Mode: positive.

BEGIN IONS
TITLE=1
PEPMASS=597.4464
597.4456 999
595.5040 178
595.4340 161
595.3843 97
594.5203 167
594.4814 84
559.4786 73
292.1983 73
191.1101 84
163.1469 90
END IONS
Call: Unassigned. tR 12.8 min.

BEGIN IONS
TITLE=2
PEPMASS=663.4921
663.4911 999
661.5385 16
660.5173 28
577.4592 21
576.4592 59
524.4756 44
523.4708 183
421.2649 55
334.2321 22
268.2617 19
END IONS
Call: Tentative composition C36H68N2NaO7+. (p = 0.58). tR 12.8 min.
Fragment ions: 663.4911 = precursor | 577.4592 = C34H61N2O5+ loss of C2H7NaO2 | 421.2649 = C21H38N2NaO5+ | 334.2321 = C18H33NNaO3+ | 268.2617 = C17H34NO+
Possible structures for C36H68N2O7 [M+Na]+ (probability): CC(C)CCCCCCCCCCCC(=O)OC(CCCCCCCCCCC(C)C)CC(=O)NCC(=O)NC(CO)C(=O)O: 0.25 | NAGlySer 15:0/16:0, CCCCCCCCCCCCCCC(=O)OC(CCCCCCCC)CCCCCCC(=O)NCC(=O)NC(CO)C(=O)O: 0.03 | none of these: 0.72

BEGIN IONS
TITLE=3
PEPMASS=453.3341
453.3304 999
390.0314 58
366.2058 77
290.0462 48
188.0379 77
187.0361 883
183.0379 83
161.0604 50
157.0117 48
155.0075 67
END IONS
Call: Tentative composition C30H45O3+. tR 12.8 min.

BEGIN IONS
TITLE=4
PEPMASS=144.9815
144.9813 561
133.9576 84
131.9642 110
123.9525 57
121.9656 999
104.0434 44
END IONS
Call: Tentative composition C5H2N2NaS+. A better scan would help confirm this. Some main peaks are unassigned, so the spectrum may be mixed. tR 12.8 min.

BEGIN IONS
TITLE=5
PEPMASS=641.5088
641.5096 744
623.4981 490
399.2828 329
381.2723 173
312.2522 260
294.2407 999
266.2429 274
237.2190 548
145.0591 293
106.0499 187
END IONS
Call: Likely formula C36H68N2O7 ([M+H]+, ion C36H69N2O7+). Likely class: Carboxylic acids and derivatives. (p = 0.99). tR 12.8 min.
Fragment ions: 641.5096 = precursor | 623.4981 = C36H67N2O6+ loss of H2O | 399.2828 = C21H39N2O5+ | 381.2723 = C21H37N2O4+ | 312.2522 = C18H34NO3+ | 294.2407 = C18H32NO2+ | 237.2190 = C16H29O+ | 145.0591 = C5H9N2O3+ | 106.0499 = C3H8NO3+
Possible structures for C36H68N2O7 [M+H]+ (probability): Topostin D (D640), CCCCCCCCCCCCCC(CC(=O)NCC(=O)NC(CO)C(=O)O)OC(=O)CCCCCCCCCCCC(C)C: 0.14 | CC(C)CCCCCCCCCCCC(=O)OC(CCCCCCCCCCC(C)C)CC(=O)NCC(=O)NC(CO)C(=O)O: 0.14 | NAGlySer 15:0/16:0, CCCCCCCCCCCCCCC(=O)OC(CCCCCCCC)CCCCCCC(=O)NCC(=O)NC(CO)C(=O)O: 0.04 | none of these: 0.68

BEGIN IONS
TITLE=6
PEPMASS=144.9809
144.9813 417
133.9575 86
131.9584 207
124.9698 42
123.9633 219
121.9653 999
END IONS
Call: Likely inorganic or metal-containing ion. (p = 0.80). tR 12.8 min.

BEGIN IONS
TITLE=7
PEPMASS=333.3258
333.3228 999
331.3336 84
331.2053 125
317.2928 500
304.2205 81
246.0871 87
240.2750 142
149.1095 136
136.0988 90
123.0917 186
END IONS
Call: Tentative composition C22H41N2+. A better scan would help confirm this. (p = 0.83). tR 12.9 min.
Fragment ions: 333.3228 = precursor | 317.2928 = C21H37N2+ loss of CH4 | 123.0917 = C7H11N2+

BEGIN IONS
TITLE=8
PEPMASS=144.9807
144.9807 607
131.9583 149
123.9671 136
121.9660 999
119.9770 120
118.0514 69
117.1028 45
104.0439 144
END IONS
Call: Likely inorganic or metal-containing ion. A better scan would help confirm this. (p = 0.76). tR 12.9 min.

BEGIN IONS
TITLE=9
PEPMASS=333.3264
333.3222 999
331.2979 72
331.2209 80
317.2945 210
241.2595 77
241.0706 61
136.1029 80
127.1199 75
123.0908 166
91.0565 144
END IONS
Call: Tentative composition C22H41N2+. A better scan would help confirm this. tR 12.9 min.

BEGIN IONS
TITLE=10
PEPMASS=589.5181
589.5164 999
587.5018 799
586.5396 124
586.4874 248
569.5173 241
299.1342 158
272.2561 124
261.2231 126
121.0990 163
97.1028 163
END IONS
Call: Unknown. tR 12.9 min.

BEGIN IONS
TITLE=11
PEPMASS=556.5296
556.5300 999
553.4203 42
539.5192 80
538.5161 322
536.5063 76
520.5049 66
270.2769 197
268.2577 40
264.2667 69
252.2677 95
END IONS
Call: Likely formula C34H69NO4 ([M+H]+, ion C34H70NO4+). Likely class: Sphingolipids. (p = 0.97). tR 12.9 min.
Fragment ions: 556.5300 = precursor | 538.5161 = C34H68NO3+ loss of H2O | 520.5049 = C34H66NO2+ loss of 2 H2O | 270.2769 = C17H36NO+ | 264.2667 = C18H34N+ | 252.2677 = C17H34N+

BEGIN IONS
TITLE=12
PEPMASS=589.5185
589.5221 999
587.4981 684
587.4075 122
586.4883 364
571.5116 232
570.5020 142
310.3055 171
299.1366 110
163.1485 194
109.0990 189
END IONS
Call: Mass differences fit H2O to 571.5116. Low-mass fragments fit 163.1485 C12H19+. tR 12.9 min.

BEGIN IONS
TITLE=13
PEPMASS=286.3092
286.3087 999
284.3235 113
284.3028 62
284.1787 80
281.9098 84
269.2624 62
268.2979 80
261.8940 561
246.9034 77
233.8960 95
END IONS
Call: Tentative composition C18H40NO+. tR 12.9 min.

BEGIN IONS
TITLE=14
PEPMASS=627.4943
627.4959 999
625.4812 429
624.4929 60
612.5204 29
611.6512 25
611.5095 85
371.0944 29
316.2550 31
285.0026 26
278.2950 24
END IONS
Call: Tentative composition C40H67O5+. A better scan would help confirm this. tR 13.0 min.

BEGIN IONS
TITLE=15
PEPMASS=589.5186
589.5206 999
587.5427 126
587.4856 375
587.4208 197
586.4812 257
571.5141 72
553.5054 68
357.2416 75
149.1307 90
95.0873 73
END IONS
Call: Tentative composition C38H69O4+. A better scan would help confirm this. tR 13.0 min.

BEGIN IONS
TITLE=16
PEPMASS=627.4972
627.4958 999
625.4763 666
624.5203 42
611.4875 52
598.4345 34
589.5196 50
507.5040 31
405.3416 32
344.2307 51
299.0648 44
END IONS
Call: Tentative composition C40H67O5+. A better scan would help confirm this. tR 13.0 min.

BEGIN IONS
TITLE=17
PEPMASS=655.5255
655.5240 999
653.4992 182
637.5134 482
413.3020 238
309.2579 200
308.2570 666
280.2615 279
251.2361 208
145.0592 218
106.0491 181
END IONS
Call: Likely formula C37H70N2O7 ([M+H]+, ion C37H71N2O7+). Likely class: Carboxylic acids and derivatives. (p = 0.97). tR 13.0 min.
Fragment ions: 655.5240 = precursor | 637.5134 = C37H69N2O6+ loss of H2O | 413.3020 = C22H41N2O5+ | 308.2570 = C19H34NO2+ | 280.2615 = C18H34NO+ | 251.2361 = C17H31O+ | 145.0592 = C5H9N2O3+ | 106.0491 = C3H8NO3+
Possible structures for C37H70N2O7 [M+H]+ (probability): CC(C)CCCCCCCCCCCC(=O)OC(CCCCCCCCCCCC(C)C)CC(=O)NCC(=O)NC(CO)C(=O)O: 0.30 | NAGlySer 15:0/17:0, CCCCCCCCCCCCCCC(=O)OC(CCCCCCCC)CCCCCCCC(=O)NCC(=O)NC(CO)C(=O)O: 0.05 | none of these: 0.65

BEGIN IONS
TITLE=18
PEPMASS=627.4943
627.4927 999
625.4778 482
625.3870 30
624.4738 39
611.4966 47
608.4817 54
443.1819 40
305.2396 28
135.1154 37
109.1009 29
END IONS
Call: Tentative composition C40H67O5+. A better scan would help confirm this. tR 13.0 min.

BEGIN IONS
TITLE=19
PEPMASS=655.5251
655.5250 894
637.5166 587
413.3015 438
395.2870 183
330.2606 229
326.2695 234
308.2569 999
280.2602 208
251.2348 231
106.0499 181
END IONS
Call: Likely formula C37H70N2O7 ([M+H]+, ion C37H71N2O7+). Likely class: Carboxylic acids and derivatives. (p = 0.99). tR 13.1 min.
Fragment ions: 655.5250 = precursor | 637.5166 = C37H69N2O6+ loss of H2O | 413.3015 = C22H41N2O5+ | 395.2870 = C22H39N2O4+ | 330.2606 = C18H36NO4+ | 326.2695 = C19H36NO3+ | 308.2569 = C19H34NO2+ | 280.2602 = C18H34NO+ | 251.2348 = C17H31O+ | 106.0499 = C3H8NO3+
Possible structures for C37H70N2O7 [M+H]+ (probability): CC(C)CCCCCCCCCCCC(=O)OC(CCCCCCCCCCCC(C)C)CC(=O)NCC(=O)NC(CO)C(=O)O: 0.30 | NAGlySer 15:0/17:0, CCCCCCCCCCCCCCC(=O)OC(CCCCCCCC)CCCCCCCC(=O)NCC(=O)NC(CO)C(=O)O: 0.05 | none of these: 0.65

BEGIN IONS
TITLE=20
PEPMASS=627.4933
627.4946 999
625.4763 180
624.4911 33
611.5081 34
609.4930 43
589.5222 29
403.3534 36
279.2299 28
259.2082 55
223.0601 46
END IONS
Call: Tentative composition C40H67O5+. A better scan would help confirm this. tR 13.1 min.

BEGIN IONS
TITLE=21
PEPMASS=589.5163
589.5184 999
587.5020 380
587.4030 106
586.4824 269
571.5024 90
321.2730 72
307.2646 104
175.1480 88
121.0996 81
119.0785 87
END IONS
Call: Tentative composition C38H69O4+. tR 13.1 min.

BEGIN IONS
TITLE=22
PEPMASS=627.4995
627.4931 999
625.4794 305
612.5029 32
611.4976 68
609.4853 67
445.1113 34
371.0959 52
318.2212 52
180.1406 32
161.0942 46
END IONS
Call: Tentative composition C40H67O5+. A better scan would help confirm this. tR 13.1 min.

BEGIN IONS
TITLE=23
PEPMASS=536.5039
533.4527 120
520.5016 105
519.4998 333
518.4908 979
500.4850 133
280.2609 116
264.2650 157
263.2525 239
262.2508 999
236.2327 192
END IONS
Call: Likely formula C34H65NO3 ([M+H]+, ion C34H66NO3+). Likely class: Sphingolipids. A better scan would help confirm this. (p = 0.91). tR 13.1 min.
Fragment ions: 518.4908 = C34H64NO2+ loss of H2O | 280.2609 = C18H34NO+ | 262.2508 = C18H32N+

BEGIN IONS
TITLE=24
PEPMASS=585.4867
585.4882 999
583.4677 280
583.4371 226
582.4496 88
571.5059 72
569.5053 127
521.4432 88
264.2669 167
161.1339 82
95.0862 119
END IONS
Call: Composition C38H65O4+; not identified further. A better scan would help confirm this. tR 13.1 min.

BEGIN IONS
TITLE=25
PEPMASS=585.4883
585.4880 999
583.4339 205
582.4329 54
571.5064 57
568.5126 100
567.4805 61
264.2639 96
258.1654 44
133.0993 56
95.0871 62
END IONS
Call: Composition C38H65O4+; not identified further. A better scan would help confirm this. tR 13.2 min.

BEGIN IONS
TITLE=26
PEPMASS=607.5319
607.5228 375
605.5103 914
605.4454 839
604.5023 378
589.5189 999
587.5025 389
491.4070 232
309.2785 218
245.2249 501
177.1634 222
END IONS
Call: Tentative composition C38H71O5+. A better scan would help confirm this. tR 13.2 min.

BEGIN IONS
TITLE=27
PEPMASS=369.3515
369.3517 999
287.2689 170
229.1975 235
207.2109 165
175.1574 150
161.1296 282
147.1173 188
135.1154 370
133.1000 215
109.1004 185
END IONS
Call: Tentative composition C27H45+. tR 13.2 min.

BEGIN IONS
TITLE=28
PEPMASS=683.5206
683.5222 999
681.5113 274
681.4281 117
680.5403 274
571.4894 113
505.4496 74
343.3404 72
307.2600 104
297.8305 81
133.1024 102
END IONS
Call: Tentative composition C43H71O6+. A better scan would help confirm this. tR 13.2 min.

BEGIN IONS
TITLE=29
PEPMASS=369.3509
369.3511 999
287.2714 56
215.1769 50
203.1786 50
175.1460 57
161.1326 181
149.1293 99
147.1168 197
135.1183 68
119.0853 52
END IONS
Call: [M+H-2H2O]+ of C27H48O2; a weak lead is 5beta-cholestane-3alpha,7alpha-diol, CC(C)CCCC(C)C1CCC2C3C(O)CC4CC(O)CCC4(C)C3CCC12C or something close to it. Likely class: Steroids and steroid derivatives. (p = 0.51). tR 13.2 min.
Fragment ions: 369.3511 = precursor | 287.2714 = C21H35+ loss of C6H10 | 215.1769 = C16H23+ loss of C11H22 | 203.1786 = C15H23+ loss of C12H22 | 175.1460 = C13H19+ loss of C14H26 | 161.1326 = C12H17+ | 147.1168 = C11H15+ | 119.0853 = C9H11+
Possible structures for C27H48O2 [M+H-2H2O]+ (probability): 5-beta-cholestan-3-beta,6-beta-diol, CC(C)CCCC(C)C1CCC2C3CC(O)C4CC(O)CCC4(C)C3CCC12C: 0.13 | CC(C)CCCC(C)C1CCC2C3CCC4CC(O)CC(O)C4(C)C3CCC12C: 0.06 | 5beta-cholestane-3alpha,7alpha-diol, CC(C)CCCC(C)C1CCC2C3C(O)CC4CC(O)CCC4(C)C3CCC12C: 0.05 | 5alpha-Hydroxycholesterol, CC(C)CCCC(C)C1CCC2C3CCC4(O)CC(O)CCC4(C)C3CCC12C: 0.05 | none of these: 0.71

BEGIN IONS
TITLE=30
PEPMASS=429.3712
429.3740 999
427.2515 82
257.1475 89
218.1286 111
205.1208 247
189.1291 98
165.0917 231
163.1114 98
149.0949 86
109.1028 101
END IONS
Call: Tentative composition C29H49O2+. (p = 0.81). tR 13.2 min.
Fragment ions: 429.3740 = precursor | 205.1208 = C13H17O2+ | 165.0917 = C10H13O2+ | 163.1114 = C11H15O+ | 149.0949 = C10H13O+

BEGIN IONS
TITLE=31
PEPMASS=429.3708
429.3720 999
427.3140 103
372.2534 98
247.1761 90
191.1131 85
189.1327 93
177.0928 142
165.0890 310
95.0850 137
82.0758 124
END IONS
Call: Tentative composition C29H49O2+. tR 13.2 min.

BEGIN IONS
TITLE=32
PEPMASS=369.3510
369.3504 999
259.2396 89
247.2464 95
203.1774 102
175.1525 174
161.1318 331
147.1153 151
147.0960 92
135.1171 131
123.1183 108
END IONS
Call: [M+H-H2O]+ of C27H46O; a weak lead is Cholesterol, CC(C)CCCC(C)C1CCC2C3CC=C4CC(O)CCC4(C)C3CCC12C or something close to it. tR 13.2 min.

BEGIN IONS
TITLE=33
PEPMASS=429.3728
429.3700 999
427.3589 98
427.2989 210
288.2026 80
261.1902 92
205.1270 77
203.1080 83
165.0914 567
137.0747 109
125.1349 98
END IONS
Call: Composition C29H49O2+; not identified further. A better scan would help confirm this. tR 13.2 min.

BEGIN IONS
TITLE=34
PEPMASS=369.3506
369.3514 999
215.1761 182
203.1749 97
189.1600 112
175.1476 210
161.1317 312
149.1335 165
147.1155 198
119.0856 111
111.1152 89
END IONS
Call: Composition C27H45+; not identified further. tR 13.2 min.

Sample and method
Species: Mus musculus
Acquired on: maXis
Health: FVB, NASH driven HCC
Strain: FVB
Antibiotics: none
Time: 5 months
Extract: ethanol-water (9:1)
Method: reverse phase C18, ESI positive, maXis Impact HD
Material: feces
Treatment: high-fat diet
Data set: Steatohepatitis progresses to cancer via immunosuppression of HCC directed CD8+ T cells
